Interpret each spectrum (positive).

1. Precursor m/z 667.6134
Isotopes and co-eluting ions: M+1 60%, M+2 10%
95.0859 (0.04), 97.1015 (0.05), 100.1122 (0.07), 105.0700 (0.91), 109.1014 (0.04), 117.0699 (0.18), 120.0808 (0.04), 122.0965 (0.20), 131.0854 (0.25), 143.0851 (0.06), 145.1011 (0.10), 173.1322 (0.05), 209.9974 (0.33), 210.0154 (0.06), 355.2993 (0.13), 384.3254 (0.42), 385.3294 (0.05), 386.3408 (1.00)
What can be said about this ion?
Fragments with one fitting formula: 145.1011 C11H13+, 131.0854 C10H11+, 122.0965 C8H12N+, 117.0699 C9H9+, 105.0700 C8H9+, 100.1122 C6H14N+. It comes off at 15.1 min. Collision energy 30.

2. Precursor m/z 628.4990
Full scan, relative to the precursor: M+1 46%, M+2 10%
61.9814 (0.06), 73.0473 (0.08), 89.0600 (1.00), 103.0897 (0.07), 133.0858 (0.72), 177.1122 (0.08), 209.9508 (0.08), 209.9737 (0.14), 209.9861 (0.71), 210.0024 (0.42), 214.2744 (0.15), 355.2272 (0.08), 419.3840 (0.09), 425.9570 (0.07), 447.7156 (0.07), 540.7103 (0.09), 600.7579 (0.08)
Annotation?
Best ion formula, uncertain: C32H70NO10+. The call may need more than this one scan. It comes off at 15.1 min. Collision energy 30.
Peaks: m/z 177.1122 C8H17O4+; m/z 133.0858 C6H13O3+; m/z 89.0600 C4H9O2+
Structure candidates for C32H66O10 [M+NH4]+, most likely first: 15% CCCCCCCCOCC(C)OCC(C)OCC(C)OCC(C)OCC(C)OCC(C)OCCOCCOCCO (in silico); 85% something else

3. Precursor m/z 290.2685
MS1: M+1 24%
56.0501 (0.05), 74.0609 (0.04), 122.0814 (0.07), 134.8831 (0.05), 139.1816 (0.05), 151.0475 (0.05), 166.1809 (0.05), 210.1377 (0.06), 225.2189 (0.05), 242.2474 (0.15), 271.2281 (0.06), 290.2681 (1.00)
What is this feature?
Best ion formula, uncertain: C16H36NO3+. A better scan would help confirm this. It comes off at 15.1 min. Collision energy 30.

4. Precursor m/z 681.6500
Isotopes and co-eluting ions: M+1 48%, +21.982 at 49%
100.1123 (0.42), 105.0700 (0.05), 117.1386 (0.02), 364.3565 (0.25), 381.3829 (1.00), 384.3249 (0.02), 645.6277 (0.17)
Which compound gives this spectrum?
Ion formula C42H85N2O4+; adduct and structure open. It comes off at 15.1 min. Collision energy 30.

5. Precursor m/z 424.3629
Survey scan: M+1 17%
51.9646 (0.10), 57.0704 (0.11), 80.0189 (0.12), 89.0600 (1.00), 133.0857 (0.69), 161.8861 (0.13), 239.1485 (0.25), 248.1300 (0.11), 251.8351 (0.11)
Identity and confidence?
Likely Laureth-5, CCCCCCCCCCCCOCCOCCOCCOCCOCCO or a close isomer (C22H46O6, [M+NH4]+). Class: Organooxygen compounds. It comes off at 15.1 min. Collision energy 30.
Peaks: m/z 239.1485 C10H23O6+ loss of C12H27N; m/z 57.0704 C4H9+
Structure candidates for C22H46O6 [M+NH4]+, most likely first: 34% Laureth-5, CCCCCCCCCCCCOCCOCCOCCOCCOCCO; 6% CCCCCCCCCCC(C)OCCOCCOCCOCCOCCO; 60% something else

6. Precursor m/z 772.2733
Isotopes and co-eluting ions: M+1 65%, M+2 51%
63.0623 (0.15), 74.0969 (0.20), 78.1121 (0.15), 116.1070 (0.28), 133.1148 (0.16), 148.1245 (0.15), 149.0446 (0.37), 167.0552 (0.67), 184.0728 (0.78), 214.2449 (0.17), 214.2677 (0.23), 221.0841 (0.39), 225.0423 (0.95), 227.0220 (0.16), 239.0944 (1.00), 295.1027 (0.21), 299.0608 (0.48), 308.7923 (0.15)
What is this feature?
Likely siloxane background ion. It comes off at 15.1 min. Collision energy 30.

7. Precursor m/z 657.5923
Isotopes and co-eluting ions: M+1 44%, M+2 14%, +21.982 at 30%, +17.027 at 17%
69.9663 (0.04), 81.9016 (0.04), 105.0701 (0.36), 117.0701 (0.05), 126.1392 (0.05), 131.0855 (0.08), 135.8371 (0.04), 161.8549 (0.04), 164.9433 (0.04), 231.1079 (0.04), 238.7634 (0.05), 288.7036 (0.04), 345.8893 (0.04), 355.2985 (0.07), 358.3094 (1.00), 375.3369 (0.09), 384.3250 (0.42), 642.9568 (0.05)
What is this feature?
Best ion formula, uncertain: C42H77N2O3+. It comes off at 15.1 min. Collision energy 30.

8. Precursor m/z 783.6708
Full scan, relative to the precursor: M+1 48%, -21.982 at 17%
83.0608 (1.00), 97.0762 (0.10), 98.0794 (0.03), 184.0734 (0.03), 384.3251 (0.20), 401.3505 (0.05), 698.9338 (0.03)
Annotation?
Fragments with one fitting formula: 97.0762 C5H9N2+, 83.0608 C4H7N2+. It comes off at 15.1 min. Collision energy 30.

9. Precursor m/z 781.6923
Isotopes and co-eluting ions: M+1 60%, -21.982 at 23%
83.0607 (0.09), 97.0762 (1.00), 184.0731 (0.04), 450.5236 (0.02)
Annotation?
Fragments with one fitting formula: 97.0762 C5H9N2+, 83.0607 C4H7N2+. It comes off at 15.1 min. Collision energy 30.

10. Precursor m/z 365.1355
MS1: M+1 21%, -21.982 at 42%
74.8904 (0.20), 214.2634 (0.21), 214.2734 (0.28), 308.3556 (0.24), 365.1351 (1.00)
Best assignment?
Best ion formula, uncertain: C20H22NaO5+. Another ion of the same compound would help confirm this. It comes off at 15.1 min. Collision energy 30.

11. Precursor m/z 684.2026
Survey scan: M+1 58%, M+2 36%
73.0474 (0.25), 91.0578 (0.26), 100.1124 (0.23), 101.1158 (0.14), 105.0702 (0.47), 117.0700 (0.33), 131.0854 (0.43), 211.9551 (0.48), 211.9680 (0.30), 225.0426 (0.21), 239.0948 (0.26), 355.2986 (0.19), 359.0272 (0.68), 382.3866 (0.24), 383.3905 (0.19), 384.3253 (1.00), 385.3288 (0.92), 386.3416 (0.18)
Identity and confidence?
Fragments with one fitting formula: 131.0854 C10H11+, 117.0700 C9H9+, 105.0702 C8H9+, 100.1124 C6H14N+. It comes off at 15.1 min. Collision energy 30.

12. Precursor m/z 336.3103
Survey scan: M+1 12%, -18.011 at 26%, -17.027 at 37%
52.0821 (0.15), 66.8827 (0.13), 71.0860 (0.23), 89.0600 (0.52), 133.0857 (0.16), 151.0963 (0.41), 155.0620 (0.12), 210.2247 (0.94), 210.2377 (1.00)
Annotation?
Best ion formula, uncertain: C18H42NO4+. Some main peaks are unassigned, so the spectrum may be mixed. It comes off at 15.1 min. Collision energy 30.

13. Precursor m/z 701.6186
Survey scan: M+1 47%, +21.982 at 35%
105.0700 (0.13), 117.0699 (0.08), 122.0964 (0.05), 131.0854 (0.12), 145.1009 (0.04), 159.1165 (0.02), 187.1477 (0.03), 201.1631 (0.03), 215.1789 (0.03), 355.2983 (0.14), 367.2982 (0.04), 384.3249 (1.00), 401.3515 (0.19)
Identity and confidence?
Best ion formula, uncertain: C44H81N2O4+. Class: Fatty Acyls. It comes off at 15.1 min. Collision energy 30.
Peaks: m/z 145.1009 C11H13+; m/z 131.0854 C10H11+; m/z 122.0964 C8H12N+; m/z 117.0699 C9H9+; m/z 105.0700 C8H9+
Structure candidates for C44H80N2O4 [M+H]+, most likely first: 51% CCCCCCC(O)CCCCCCCCCCC(=O)NCc1cccc(CNC(=O)CCCCCCCCCCC(O)CCCCCC)c1; 49% something else

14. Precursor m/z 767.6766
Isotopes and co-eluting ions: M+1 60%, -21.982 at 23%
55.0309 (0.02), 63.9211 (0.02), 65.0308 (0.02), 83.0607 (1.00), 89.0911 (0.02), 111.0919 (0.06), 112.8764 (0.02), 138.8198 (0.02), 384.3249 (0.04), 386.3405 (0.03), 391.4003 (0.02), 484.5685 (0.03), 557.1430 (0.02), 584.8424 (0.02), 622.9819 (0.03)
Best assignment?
Fragments with one fitting formula: 111.0919 C6H11N2+, 83.0607 C4H7N2+. It comes off at 15.1 min. Collision energy 30.

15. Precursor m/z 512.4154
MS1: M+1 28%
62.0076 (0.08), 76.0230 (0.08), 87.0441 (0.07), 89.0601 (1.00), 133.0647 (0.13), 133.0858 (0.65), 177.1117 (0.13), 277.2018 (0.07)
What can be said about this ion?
Tentatively Dodecylheptaglycol, CCCCCCCCCCCCOCCOCCOCCOCCOCCOCCOCCO or a related isomer (C26H54O8, [M+NH4]+). It comes off at 15.1 min. Collision energy 30.
Peaks: m/z 277.2018 C14H29O5+; m/z 177.1117 C8H17O4+; m/z 133.0858 C6H13O3+; m/z 133.0647 C9H9O+; m/z 89.0601 C4H9O2+; m/z 87.0441 C4H7O2+
Structure candidates for C26H54O8 [M+NH4]+, most likely first: 34% Dodecylheptaglycol, CCCCCCCCCCCCOCCOCCOCCOCCOCCOCCOCCO; 66% something else

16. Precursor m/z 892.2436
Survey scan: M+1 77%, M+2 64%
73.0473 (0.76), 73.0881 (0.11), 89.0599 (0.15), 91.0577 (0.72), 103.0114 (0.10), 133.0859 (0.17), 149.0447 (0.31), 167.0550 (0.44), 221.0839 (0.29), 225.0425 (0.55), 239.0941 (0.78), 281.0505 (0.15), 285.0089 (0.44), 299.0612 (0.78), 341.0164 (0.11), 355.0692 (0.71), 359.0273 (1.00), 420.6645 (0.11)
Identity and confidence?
Fragments with one fitting formula: 149.0447 C5H9O5+, 133.0859 C6H13O3+, 89.0599 C4H9O2+. Commonly read as 133.0859 (polyethylene glycol unit), though other structures fit. It comes off at 15.1 min. Collision energy 30.

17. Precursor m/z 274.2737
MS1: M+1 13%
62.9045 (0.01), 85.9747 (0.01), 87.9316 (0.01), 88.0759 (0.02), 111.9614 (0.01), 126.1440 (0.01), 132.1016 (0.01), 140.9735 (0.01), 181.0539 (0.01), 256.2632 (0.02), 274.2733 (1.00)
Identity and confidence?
Ion formula C16H36NO2+; adduct and structure open. It comes off at 15.1 min. Collision energy 30.

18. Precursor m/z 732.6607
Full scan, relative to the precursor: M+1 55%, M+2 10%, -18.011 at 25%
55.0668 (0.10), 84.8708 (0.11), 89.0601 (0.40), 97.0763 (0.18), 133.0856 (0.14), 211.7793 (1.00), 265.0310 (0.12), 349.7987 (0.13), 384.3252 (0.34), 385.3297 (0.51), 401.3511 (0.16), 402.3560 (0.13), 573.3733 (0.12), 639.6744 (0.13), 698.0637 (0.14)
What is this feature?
Fragments with one fitting formula: 133.0856 C6H13O3+, 97.0763 C5H9N2+, 89.0601 C4H9O2+. Commonly read as 89.0601 (polyethylene glycol unit), though other structures fit. It comes off at 15.1 min. Collision energy 30.

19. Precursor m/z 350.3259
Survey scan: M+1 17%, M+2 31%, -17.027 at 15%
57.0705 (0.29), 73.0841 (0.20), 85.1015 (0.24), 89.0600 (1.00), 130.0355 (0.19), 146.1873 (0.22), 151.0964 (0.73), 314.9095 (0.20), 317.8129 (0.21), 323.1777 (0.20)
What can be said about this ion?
Tentatively 2-[2-(2-tridecoxyethoxy)ethoxy]ethanol, CCCCCCCCCCCCCOCCOCCOCCO or a related isomer (C19H40O4, [M+NH4]+). Class: Organooxygen compounds. It comes off at 15.1 min. Collision energy 30.
Peaks: m/z 151.0964 C6H15O4+ loss of C13H29N; m/z 85.1015 C6H13+; m/z 57.0705 C4H9+
Structure candidates for C19H40O4 [M+NH4]+, most likely first: 37% 2-[2-(2-tridecoxyethoxy)ethoxy]ethanol, CCCCCCCCCCCCCOCCOCCOCCO; 4% 2-[2-(2-tridecan-2-yloxyethoxy)ethoxy]ethanol, CCCCCCCCCCCC(C)OCCOCCOCCO; 59% something else

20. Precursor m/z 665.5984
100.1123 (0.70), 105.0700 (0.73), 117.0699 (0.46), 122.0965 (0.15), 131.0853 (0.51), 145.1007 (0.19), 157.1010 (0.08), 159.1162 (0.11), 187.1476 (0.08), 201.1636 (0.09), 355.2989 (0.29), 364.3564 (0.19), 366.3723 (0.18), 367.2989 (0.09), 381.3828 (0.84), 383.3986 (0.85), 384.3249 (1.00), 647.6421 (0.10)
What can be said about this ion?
Fragments with one fitting formula: 157.1010 C12H13+, 131.0853 C10H11+, 122.0965 C8H12N+, 117.0699 C9H9+, 105.0700 C8H9+, 100.1123 C6H14N+. The spectrum may be mixed. It comes off at 15.1 min. Collision energy 30.

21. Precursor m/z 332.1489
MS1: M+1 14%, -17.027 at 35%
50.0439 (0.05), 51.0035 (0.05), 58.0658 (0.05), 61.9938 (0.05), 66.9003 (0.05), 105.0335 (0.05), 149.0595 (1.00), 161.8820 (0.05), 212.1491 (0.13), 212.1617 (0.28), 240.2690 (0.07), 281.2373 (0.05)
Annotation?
Best ion formula, uncertain: C18H22NO5+. It comes off at 15.1 min. Collision energy 30.
Peaks: m/z 149.0595 C9H9O2+ loss of C9H13NO3; m/z 105.0335 C7H5O+; m/z 58.0658 C3H8N+
Structure candidates for C18H18O5 [M+NH4]+, most likely first: 30% Diethylene glycol dibenzoate, O=C(OCCOCCOC(=O)c1ccccc1)c1ccccc1; 70% something else

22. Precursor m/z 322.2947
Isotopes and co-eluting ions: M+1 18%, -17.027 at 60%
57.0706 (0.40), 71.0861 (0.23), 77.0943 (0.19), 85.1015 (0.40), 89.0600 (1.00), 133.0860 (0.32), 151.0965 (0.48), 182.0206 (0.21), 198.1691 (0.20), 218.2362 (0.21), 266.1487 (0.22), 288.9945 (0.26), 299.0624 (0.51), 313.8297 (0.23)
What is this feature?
Tentatively 2-[2-(2-undecoxyethoxy)ethoxy]ethanol, CCCCCCCCCCCOCCOCCOCCO or a related isomer (C17H36O4, [M+NH4]+). Class: Organooxygen compounds. It comes off at 15.1 min. Collision energy 30.
Peaks: m/z 151.0965 C6H15O4+ loss of C11H25N; m/z 85.1015 C6H13+; m/z 71.0861 C5H11+; m/z 57.0706 C4H9+
Structure candidates for C17H36O4 [M+NH4]+, most likely first: 36% 2-[2-(2-undecoxyethoxy)ethoxy]ethanol, CCCCCCCCCCCOCCOCCOCCO; 64% something else

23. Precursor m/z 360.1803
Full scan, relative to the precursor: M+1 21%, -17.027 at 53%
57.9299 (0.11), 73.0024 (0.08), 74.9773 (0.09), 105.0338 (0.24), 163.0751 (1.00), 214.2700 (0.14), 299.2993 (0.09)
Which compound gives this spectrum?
Best ion formula, uncertain: C20H26NO5+. It comes off at 15.1 min. Collision energy 30.
Peaks: m/z 163.0751 C10H11O2+ loss of C10H15NO3; m/z 105.0338 C7H5O+
Structure candidates for C20H22O5 [M+NH4]+, most likely first: 27% Di(propylene glycol) dibenzoate, CC(COCC(C)OC(=O)c1ccccc1)OC(=O)c1ccccc1; 73% something else

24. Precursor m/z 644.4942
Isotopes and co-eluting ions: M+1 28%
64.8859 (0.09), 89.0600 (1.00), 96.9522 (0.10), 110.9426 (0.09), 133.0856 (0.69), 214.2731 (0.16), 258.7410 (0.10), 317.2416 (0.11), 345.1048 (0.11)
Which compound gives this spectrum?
Tentatively CCCCCCCCCCCCOCCOCCOCCOCCOCCOCCOCCOCCOCCOCCO or a related isomer (C32H66O11, [M+NH4]+). It comes off at 15.2 min. Collision energy 30.
Peaks: m/z 133.0856 C6H13O3+; m/z 89.0600 C4H9O2+
Structure candidates for C32H66O11 [M+NH4]+, most likely first: 60% CCCCCCCCCCCCOCCOCCOCCOCCOCCOCCOCCOCCOCCOCCO; 40% something else

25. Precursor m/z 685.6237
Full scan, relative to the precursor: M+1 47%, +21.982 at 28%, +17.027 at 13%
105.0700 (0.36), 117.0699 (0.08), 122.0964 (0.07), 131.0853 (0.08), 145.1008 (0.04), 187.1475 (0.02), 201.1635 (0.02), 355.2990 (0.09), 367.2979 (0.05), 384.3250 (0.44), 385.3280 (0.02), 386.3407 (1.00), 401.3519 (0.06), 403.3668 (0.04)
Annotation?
Best ion formula, uncertain: C44H81N2O3+. It comes off at 15.2 min. Collision energy 30.

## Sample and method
Mass spectrometer: Thermo Q Exactive HF-X Orbitrap
Preparation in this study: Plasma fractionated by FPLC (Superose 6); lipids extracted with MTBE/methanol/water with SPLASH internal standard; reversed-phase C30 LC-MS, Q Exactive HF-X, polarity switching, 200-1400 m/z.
This injection: method: reversed phase C30, polarity switching; run type: pooled QC; sample source: Plasma VLDL Fraction; chromatography: Reversed phase; Thermo Accucore C30 (150 x 2.1 mm, 2.6 µm); material: Blood (plasma)
Title: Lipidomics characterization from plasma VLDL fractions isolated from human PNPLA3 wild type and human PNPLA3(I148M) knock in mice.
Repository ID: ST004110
